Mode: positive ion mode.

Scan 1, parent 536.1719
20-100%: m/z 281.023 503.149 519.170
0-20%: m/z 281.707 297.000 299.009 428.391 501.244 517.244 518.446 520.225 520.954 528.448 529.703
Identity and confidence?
Likely siloxane background ion. A better scan would help confirm this. It comes off at 135 s.

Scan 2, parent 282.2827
20-100%: m/z 247.245 [C18H31+ (loss of H2O + NH3)] 265.255 [C18H33O+ (loss of NH3)] 282.282 [C18H36NO+ (precursor)]
0-20%: m/z 95.087 [C7H11+ (loss of C11H25NO)] 97.102 [C7H13+ (loss of C11H23NO)] 100.077 [C5H10NO+ (loss of C13H26)] 109.102 [C8H13+ (loss of C10H23NO)] 111.118 [C8H15+ (loss of C10H21NO)] 114.092 [C6H12NO+ (loss of C12H24)] 128.108 [C7H14NO+ (loss of C11H22)] 135.118 [C10H15+ (loss of C8H21NO)] 142.124 [C8H16NO+ (loss of C10H20)] 149.134 [C11H17+ (loss of C7H19NO)] 163.150
Best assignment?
A weak lead: FA 18:1 amide, C18H35NO, [M+H]+. It comes off at 199 s.

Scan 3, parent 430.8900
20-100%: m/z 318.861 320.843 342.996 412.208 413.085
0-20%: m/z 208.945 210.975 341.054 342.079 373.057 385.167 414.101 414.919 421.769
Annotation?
Likely inorganic or metal-containing ion. A better scan would help confirm this. It comes off at 171 s.

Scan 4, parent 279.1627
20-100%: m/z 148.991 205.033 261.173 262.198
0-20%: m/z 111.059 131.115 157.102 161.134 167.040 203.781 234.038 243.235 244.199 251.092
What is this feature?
Ion formula probably C16H23O4+. A better scan would help confirm this. Much of the strong signal is not assigned to this ion. It comes off at 209 s.

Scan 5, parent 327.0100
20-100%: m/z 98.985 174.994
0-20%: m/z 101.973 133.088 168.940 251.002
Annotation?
Ion formula probably C9H19Cl3O4P+. It comes off at 145 s.

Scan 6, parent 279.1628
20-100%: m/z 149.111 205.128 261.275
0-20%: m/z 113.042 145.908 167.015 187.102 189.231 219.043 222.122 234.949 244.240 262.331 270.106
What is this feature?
Ion formula probably C16H23O4+. A better scan would help confirm this. Much of the strong signal is not assigned to this ion. It comes off at 143 s.

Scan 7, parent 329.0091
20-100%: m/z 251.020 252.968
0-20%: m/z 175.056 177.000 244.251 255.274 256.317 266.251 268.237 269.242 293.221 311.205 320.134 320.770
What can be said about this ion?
Candidate ion formulas, none certain: C15H9N2O3S2+ 0.08. It comes off at 210 s.

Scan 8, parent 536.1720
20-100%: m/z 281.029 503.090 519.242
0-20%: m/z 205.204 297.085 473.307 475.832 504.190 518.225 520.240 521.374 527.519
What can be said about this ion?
Likely siloxane background ion. A better scan would help confirm this. It comes off at 202 s.

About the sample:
Species: Mus musculus
Mass spectrometer: LTQ Orbitrap Velos
Preparation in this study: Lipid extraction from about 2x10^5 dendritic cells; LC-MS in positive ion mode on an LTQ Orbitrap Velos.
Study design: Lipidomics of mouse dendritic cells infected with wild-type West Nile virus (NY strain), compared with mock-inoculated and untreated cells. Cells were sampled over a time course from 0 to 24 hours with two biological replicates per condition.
Method: lipidomics, positive mode, LTQ Orbitrap Velos
Time: 4 h
Treatment: West Nile virus wild type (WNV-NY)
Material: dendritic cells
Title: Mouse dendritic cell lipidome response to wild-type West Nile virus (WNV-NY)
